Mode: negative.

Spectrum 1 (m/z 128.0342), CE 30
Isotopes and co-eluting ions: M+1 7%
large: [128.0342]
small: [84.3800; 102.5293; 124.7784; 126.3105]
Composition C5H6NO3-; not identified further. A better scan would help confirm this. Elutes at 9.1 min.

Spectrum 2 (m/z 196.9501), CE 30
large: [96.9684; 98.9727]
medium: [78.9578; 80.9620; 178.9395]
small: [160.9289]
Likely inorganic or metal-containing ion. Elutes at 9.1 min.

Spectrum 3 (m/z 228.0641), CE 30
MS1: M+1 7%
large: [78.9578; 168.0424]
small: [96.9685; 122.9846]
Likely Phosphocholine, C[N+](C)(C)CCOP(=O)([O-])O (C5H14NO4P, [M+HCOO]-). Elutes at 9.2 min.
Peak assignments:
  78.9578 = O3P- metaphosphate
  122.9846 = C2H4O4P- loss of C4H11NO2
  168.0424 = C4H11NO4P- (piece *[N+](C)(C)CCOP(=O)([O-])O)
Candidates, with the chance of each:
  Phosphocholine, C[N+](C)(C)CCOP(=O)([O-])O as [M+HCOO]- 88%
  Demanyl phosphate, CN(C)CCOP(=O)(O)O as [M+CH3COO]- 3%
  other 9%

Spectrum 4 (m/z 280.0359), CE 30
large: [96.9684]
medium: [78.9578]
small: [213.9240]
Likely inorganic or metal-containing ion. A better scan would help confirm this. Elutes at 9.2 min.

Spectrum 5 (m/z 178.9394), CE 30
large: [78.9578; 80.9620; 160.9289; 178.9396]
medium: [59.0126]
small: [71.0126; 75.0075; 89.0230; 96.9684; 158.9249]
Likely inorganic or metal-containing ion. Elutes at 9.2 min.

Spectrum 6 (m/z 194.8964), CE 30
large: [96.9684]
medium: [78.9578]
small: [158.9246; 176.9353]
Likely inorganic or metal-containing ion. The spectrum may be mixed. Elutes at 9.2 min.

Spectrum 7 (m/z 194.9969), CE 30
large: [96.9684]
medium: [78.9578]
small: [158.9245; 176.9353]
Likely inorganic or metal-containing ion. The spectrum may be mixed. Elutes at 9.2 min.

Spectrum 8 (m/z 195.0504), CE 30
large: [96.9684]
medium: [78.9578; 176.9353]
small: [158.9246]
Ion formula probably C6H11O7-. Much of the strong signal is not assigned to this ion. The spectrum may be mixed. Elutes at 9.2 min.

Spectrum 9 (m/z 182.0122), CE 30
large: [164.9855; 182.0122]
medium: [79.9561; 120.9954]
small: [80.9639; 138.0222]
Likely inorganic or metal-containing ion. Elutes at 9.2 min.

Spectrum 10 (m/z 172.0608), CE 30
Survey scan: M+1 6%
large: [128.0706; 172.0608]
C7H10NO4-; most likely C7H11NO4 as [M-H]-. No structure assigned. Likely class: Carboxylic acids and derivatives. Elutes at 9.2 min.
Peak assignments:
  128.0706 = C6H10NO2- loss of CO2
  172.0608 = C7H10NO4- precursor
Candidates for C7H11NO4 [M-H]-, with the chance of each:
  3-methylpyrrolidine-2,5-dicarboxylic acid, CC1CC(C(=O)O)NC1C(=O)O 7%
  2,6-Piperidinedicarboxylic acid, O=C(O)C1CCCC(C(=O)O)N1 4%
  other 89%

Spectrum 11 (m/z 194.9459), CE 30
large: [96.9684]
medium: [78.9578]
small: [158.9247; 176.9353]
Likely inorganic or metal-containing ion. Elutes at 9.2 min.

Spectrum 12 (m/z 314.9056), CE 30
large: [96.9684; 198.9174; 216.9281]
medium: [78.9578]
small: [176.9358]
Likely inorganic or metal-containing ion. Elutes at 9.2 min.

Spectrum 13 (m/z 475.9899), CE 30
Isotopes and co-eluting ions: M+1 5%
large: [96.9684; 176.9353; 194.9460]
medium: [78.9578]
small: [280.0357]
Likely inorganic or metal-containing ion. Elutes at 9.2 min.

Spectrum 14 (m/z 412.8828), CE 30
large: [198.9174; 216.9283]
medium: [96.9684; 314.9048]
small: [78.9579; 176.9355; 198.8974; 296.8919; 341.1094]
Likely inorganic or metal-containing ion. Elutes at 9.2 min.

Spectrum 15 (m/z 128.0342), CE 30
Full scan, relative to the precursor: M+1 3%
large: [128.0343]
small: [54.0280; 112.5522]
Composition C5H6NO3-; not identified further. A better scan would help confirm this. Elutes at 9.3 min.

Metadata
Sample origin: Arabidopsis thaliana
Acquired on: Thermo Q Exactive HF hybrid Orbitrap
Run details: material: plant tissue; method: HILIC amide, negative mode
Title: Arabidopsis Nit1 knockout metabolomics
Repository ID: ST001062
